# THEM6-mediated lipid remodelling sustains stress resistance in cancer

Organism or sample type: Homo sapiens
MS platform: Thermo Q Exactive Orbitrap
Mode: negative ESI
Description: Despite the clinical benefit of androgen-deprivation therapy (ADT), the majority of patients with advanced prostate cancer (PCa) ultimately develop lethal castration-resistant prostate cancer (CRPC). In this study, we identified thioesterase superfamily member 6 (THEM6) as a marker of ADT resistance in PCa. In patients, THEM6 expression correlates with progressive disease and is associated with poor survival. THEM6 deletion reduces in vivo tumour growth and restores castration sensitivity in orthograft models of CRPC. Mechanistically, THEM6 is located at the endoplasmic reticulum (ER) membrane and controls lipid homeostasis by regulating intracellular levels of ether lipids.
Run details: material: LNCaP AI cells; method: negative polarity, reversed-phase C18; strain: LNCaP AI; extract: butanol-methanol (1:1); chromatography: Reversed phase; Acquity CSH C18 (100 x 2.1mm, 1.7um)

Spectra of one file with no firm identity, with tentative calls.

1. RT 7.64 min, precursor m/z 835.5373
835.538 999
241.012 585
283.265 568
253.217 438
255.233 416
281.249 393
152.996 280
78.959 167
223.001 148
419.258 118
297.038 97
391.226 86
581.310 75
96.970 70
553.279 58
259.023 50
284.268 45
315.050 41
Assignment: Ion formula probably C46H77NO10P-. Likely class: Glycerophospholipids. The selected precursor is its M+1 isotope peak. Confidence 0.86.

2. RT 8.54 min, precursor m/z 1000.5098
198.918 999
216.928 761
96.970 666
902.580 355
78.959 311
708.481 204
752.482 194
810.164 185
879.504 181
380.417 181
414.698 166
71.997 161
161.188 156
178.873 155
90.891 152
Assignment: Ion C48H80N3O15P2-, likely [M-H]- of C48H81N3O15P2; structure open.

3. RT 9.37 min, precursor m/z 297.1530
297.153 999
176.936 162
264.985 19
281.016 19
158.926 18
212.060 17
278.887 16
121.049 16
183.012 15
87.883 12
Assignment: Likely inorganic or metal-containing ion. Confidence 0.80.
